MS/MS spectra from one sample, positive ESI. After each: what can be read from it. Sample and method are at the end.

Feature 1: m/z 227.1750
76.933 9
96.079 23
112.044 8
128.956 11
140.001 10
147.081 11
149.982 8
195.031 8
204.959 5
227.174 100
Ion formula probably C12H23N2O2+. This scan alone may not settle the call. Eluted at 125 s.

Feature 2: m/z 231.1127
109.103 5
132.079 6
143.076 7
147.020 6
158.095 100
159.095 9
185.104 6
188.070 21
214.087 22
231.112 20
Ion formula C13H15N2O2+; adduct and structure open. This scan alone may not settle the call. Much of the strong signal is not assigned to this ion. Eluted at 133 s.

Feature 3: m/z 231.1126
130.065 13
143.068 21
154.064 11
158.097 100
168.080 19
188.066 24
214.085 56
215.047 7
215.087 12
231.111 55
Tentatively Tetrahydroharman-3-carboxylic acid, CC1NC(C(=O)O)Cc2c1[nH]c1ccccc21 (C13H14N2O2, [M+H]+). Class: Harmala alkaloids. This scan alone may not settle the call. (p = 0.70). Eluted at 133 s.
Possible structures for C13H14N2O2 [M+H]+ (probability): Tetrahydroharman-3-carboxylic acid, CC1NC(C(=O)O)Cc2c1[nH]c1ccccc21, p=0.70 | not listed, p=0.30

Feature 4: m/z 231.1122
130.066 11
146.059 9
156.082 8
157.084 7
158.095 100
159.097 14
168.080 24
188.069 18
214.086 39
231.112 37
Assigned ions: 214.086 C13H12NO2+, 158.095 C11H12N+. [M+H]+ of C13H14N2O2, probably Tetrahydroharman-3-carboxylic acid, CC1NC(C(=O)O)Cc2c1[nH]c1ccccc21. Class: Harmala alkaloids. (p = 0.72). Eluted at 134 s.
Possible structures for C13H14N2O2 [M+H]+ (probability): Tetrahydroharman-3-carboxylic acid, CC1NC(C(=O)O)Cc2c1[nH]c1ccccc21, p=0.72 | not listed, p=0.28

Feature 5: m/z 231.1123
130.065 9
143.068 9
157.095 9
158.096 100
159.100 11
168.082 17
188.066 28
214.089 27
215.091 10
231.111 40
[M+H]+ of C13H14N2O2, probably Tetrahydroharman-3-carboxylic acid, CC1NC(C(=O)O)Cc2c1[nH]c1ccccc21. Class: Harmala alkaloids. This scan alone may not settle the call. (p = 0.80). Eluted at 134 s.
Possible structures for C13H14N2O2 [M+H]+ (probability): Tetrahydroharman-3-carboxylic acid, CC1NC(C(=O)O)Cc2c1[nH]c1ccccc21, p=0.80 | not listed, p=0.20

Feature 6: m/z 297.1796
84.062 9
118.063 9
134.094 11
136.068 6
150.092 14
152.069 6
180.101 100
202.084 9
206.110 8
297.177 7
Ion C15H25N2O4+, likely [M+H]+ of C15H24N2O4; structure open. This scan alone may not settle the call. (p = 0.74). Eluted at 138 s.

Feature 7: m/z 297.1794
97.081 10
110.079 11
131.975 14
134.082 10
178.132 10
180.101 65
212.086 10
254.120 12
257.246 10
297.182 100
Ion formula probably C15H25N2O4+. This scan alone may not settle the call. Eluted at 140 s.

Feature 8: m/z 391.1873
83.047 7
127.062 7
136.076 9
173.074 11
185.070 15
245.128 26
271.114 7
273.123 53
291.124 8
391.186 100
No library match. No formula scored well. Precursor loses C6H10O4 to 245.128. By mass alone: 136.076 C8H10NO+. Commonly read as 136.076 (tyrosine immonium), though other structures fit. Eluted at 146 s.

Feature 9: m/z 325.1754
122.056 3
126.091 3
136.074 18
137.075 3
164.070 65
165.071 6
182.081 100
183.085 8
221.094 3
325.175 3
Ion C16H25N2O5+, likely [M+H]+ of C16H24N2O5; structure open. This scan alone may not settle the call. (p = 0.73). Eluted at 151 s.

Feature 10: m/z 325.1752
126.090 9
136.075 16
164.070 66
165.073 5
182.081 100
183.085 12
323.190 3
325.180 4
Ion C16H25N2O5+, likely [M+H]+ of C16H24N2O5; structure open. This scan alone may not settle the call. (p = 0.73). Eluted at 152 s.

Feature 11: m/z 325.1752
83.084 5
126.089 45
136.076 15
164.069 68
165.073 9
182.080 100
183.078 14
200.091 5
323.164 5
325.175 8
Ion formula probably C16H25N2O5+. This scan alone may not settle the call. Eluted at 153 s.

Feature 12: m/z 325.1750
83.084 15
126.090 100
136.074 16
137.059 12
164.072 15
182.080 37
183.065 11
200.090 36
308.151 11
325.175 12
Main product ions: 200.090 C9H14NO4+, 182.080 C9H12NO3+, 126.090 C7H12NO+. Ion formula probably C16H25N2O5+. (p = 0.58). Eluted at 153 s.

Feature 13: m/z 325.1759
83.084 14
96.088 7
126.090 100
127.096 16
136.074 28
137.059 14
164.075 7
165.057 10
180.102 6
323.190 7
Ion formula probably C16H25N2O5+. This scan alone may not settle the call. (p = 0.70). Eluted at 154 s.

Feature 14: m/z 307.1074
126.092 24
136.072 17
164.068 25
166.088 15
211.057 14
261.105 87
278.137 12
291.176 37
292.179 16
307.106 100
Ion formula probably C18H15N2O3+. This scan alone may not settle the call. Eluted at 157 s.

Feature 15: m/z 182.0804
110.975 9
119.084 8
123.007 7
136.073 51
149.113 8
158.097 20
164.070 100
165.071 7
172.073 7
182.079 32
Ion C9H12NO3+, likely [M+H]+ of C9H11NO3; structure open. This scan alone may not settle the call. (p = 0.84). Eluted at 158 s.

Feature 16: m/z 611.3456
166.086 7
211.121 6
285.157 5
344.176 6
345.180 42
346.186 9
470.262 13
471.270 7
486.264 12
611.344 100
Ion C33H47N4O7+, likely [M+H]+ of C33H46N4O7; structure open. This scan alone may not settle the call. (p = 0.81). Eluted at 163 s.

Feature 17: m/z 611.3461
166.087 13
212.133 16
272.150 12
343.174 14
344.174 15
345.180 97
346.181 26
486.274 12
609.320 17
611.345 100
Ion C33H47N4O7+, likely [M+H]+ of C33H46N4O7; structure open. Class: Tetrapyrroles and derivatives. This scan alone may not settle the call. (p = 0.83). Eluted at 164 s.

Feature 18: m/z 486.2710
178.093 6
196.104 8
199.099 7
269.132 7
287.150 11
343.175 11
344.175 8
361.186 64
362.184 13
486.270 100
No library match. No formula scored well. Eluted at 165 s.

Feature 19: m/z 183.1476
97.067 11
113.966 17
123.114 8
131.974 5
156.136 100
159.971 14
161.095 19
Ion formula probably C10H19N2O+. This scan alone may not settle the call. Much of the strong signal is not assigned to this ion. Eluted at 168 s.

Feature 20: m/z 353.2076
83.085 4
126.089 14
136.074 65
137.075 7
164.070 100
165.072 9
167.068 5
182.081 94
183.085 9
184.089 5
Main product ions: 182.081 C9H12NO3+, 164.070 C9H10NO2+. Ion formula probably C18H29N2O5+. (p = 0.71). Eluted at 170 s.

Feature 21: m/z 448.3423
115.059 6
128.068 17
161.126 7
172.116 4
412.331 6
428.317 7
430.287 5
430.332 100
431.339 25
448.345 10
Ion formula probably C27H46NO4+. Class: Steroids and steroid derivatives. (p = 0.83). Eluted at 171 s.

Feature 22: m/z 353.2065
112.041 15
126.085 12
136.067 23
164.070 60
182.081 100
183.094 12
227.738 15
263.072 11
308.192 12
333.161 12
Assigned ions: 182.081 C9H12NO3+, 164.070 C9H10NO2+. Ion formula probably C18H29N2O5+. (p = 0.53). Eluted at 172 s.

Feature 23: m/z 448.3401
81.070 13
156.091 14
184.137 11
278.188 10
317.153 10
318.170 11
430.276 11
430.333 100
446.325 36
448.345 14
Main product ions: 430.333 C27H44NO3+, 81.070 C6H9+. Ion formula probably C27H46NO4+. Eluted at 172 s.

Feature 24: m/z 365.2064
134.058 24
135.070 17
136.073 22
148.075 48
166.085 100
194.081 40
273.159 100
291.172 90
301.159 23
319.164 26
Ion formula probably C19H29N2O5+. This scan alone may not settle the call. (p = 0.74). Eluted at 173 s.

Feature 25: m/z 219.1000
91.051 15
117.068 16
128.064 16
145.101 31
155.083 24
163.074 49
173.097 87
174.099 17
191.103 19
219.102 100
Ion formula C13H15O3+; adduct and structure open. This scan alone may not settle the call. Eluted at 173 s.

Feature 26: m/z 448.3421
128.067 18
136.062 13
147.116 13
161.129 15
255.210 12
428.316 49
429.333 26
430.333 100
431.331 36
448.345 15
Main product ions: 255.210 C19H27+, 147.116 C11H15+. Ion formula C27H46NO4+; adduct and structure open. Eluted at 175 s.

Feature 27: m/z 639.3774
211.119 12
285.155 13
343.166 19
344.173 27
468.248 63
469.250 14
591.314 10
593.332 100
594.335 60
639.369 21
Peaks explained: 593.332 C33H45N4O6+, 468.248 C26H34N3O5+. Ion C35H51N4O7+, likely [M+H]+ of C35H50N4O7; structure open. (p = 0.73). Eluted at 176 s.

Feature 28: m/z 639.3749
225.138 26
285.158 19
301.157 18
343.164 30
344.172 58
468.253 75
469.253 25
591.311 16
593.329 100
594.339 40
Fragment formulas: 593.329 C33H45N4O6+, 343.164 C19H23N2O4+. Ion C35H51N4O7+, likely [M+H]+ of C35H50N4O7; structure open. Class: Tetrapyrroles and derivatives. (p = 0.85). Eluted at 180 s.

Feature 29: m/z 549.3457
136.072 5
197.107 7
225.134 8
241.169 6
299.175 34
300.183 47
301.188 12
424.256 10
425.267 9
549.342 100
Ion C32H45N4O4+, likely [M+H]+ of C32H44N4O4; structure open. This scan alone may not settle the call. (p = 0.80). Eluted at 182 s.

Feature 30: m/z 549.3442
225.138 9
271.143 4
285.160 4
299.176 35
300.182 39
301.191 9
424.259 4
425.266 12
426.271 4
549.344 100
Ion C32H45N4O4+, likely [M+H]+ of C32H44N4O4; structure open. Class: Tetrapyrroles and derivatives. This scan alone may not settle the call. (p = 0.86). Eluted at 184 s.

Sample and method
Source: Homo sapiens
Acquired on: maXis
Study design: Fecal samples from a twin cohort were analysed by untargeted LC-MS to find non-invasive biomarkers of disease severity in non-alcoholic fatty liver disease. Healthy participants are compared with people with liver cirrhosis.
This injection: method: reverse phase C18, ESI positive, maXis II; material: feces; clinical group: healthy; extract: methanol-water (1:1)
Dataset: twin study
Accession: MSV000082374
